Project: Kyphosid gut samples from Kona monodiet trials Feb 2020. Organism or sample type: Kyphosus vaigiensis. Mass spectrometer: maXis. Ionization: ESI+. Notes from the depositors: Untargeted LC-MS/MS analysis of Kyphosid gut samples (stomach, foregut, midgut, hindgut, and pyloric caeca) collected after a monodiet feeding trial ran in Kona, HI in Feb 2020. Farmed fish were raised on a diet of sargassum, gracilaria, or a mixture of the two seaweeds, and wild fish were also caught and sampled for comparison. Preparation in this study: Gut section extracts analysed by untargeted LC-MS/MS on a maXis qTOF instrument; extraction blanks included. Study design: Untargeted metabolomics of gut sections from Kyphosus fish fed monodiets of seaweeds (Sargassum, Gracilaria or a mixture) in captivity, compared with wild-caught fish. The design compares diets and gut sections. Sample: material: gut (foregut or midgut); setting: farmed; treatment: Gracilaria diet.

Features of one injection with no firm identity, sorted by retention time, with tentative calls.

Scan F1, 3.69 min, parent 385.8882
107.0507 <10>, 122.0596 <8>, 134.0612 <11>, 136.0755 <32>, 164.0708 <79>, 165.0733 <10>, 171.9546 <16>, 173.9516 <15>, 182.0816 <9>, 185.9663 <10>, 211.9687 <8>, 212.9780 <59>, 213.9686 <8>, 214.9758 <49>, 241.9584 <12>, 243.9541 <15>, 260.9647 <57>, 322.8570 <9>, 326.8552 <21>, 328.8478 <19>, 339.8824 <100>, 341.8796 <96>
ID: Likely inorganic or metal-containing ion.

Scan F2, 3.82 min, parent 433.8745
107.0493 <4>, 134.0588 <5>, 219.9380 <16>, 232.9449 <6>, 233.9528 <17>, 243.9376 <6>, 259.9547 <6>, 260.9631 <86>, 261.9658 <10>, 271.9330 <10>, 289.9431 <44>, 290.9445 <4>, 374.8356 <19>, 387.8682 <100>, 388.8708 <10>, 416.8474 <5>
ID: Ion formula C14H10BrClNO2S3+; adduct and structure open.

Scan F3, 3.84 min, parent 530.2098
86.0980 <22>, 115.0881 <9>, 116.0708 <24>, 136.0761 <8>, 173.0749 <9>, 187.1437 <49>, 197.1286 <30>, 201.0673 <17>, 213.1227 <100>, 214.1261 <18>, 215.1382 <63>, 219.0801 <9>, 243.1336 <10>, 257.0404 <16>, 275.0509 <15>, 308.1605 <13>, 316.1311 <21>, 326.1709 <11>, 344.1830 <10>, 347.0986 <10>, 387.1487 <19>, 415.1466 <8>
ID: By mass alone: 136.0761 C8H10NO+, 116.0708 C5H10NO2+.

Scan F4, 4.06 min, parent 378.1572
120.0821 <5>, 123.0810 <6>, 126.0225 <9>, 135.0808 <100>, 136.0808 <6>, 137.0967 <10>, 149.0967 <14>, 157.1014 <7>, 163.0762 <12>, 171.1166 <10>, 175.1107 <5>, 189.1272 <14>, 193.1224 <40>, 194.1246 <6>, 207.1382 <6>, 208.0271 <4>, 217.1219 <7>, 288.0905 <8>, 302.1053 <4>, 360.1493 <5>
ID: By mass alone: 157.1014 C12H13+, 149.0967 C10H13O+, 137.0967 C9H13O+, 135.0808 C9H11O+, 123.0810 C8H11O+. Tentative formulas, best first: C19H25ClN3O3+ (74% of fragment height).

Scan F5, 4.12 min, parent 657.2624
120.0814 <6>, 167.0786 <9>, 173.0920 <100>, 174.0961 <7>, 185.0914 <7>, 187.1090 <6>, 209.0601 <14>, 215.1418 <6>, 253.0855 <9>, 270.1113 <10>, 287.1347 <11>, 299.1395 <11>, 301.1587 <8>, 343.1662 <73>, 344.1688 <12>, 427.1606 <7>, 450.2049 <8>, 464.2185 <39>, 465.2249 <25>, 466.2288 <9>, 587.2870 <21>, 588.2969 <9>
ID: By mass alone: 173.0920 C7H13N2O3+, 120.0814 C8H10N+.

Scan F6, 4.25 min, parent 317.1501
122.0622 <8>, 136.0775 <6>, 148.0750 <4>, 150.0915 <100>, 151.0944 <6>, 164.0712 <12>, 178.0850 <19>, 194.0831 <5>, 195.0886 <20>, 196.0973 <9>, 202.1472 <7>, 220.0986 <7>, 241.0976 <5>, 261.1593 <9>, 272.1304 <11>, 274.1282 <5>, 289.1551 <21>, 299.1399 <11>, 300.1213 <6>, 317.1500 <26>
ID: Likely formula C17H20N2O4 ([M+H]+, ion C17H21N2O4+).
Fragment ions: m/z 150.0915 C9H12NO+; m/z 164.0712 C9H10NO2+; m/z 195.0886 C10H13NO3+•; m/z 196.0973 C10H14NO3+; m/z 241.0976 C14H13N2O2+ (C3H8O2 lost); m/z 289.1551 C16H21N2O3+ (CO lost); m/z 299.1399 C17H19N2O3+ (H2O lost); m/z 317.1500 C17H21N2O4+ precursor

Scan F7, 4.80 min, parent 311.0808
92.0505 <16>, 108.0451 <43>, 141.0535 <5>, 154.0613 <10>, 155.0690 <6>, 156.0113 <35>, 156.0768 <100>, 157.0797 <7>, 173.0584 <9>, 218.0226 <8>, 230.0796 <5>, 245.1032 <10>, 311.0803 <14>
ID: [M+H]+ of C12H14N4O4S, probably Sulfadimethoxine, COc1cc(NS(=O)(=O)c2ccc(N)cc2)nc(OC)n1. Likely class: Benzene and substituted derivatives.
Fragment ions: m/z 92.0505 C6H6N+ (piece *c1ccc(N)cc1); m/z 108.0451 C6H6NO+; m/z 154.0613 C6H8N3O2+ (piece *Nc1cc(OC)nc(OC)n1); m/z 156.0113 C6H6NO2S+ (piece *S(=O)(=O)c1ccc(N)cc1); m/z 156.0768 C6H10N3O2+ (piece *Nc1cc(OC)nc(OC)n1); m/z 218.0226 C6H8N3O4S+ (piece *S(=O)(=O)Nc1cc(OC)nc(OC)n1); m/z 245.1032 C12H13N4O2+ (H2O2S lost); m/z 311.0803 C12H15N4O4S+ precursor
Candidates for C12H14N4O4S [M+H]+, with the chance of each: Sulfadimethoxine, COc1cc(NS(=O)(=O)c2ccc(N)cc2)nc(OC)n1, p=0.79; sulphamoprine, COc1cc(OC)nc(NS(=O)(=O)c2ccc(N)cc2)n1, p=0.09; Sulfadoxine, COc1ncnc(NS(=O)(=O)c2ccc(N)cc2)c1OC, p=0.05; none of these, p=0.07

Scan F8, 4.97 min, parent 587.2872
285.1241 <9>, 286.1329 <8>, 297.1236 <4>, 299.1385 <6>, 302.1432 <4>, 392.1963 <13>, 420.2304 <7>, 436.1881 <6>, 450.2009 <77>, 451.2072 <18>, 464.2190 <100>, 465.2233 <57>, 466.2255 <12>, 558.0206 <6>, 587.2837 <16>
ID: Likely formula C33H38N4O6 ([M+H]+, ion C33H39N4O6+).
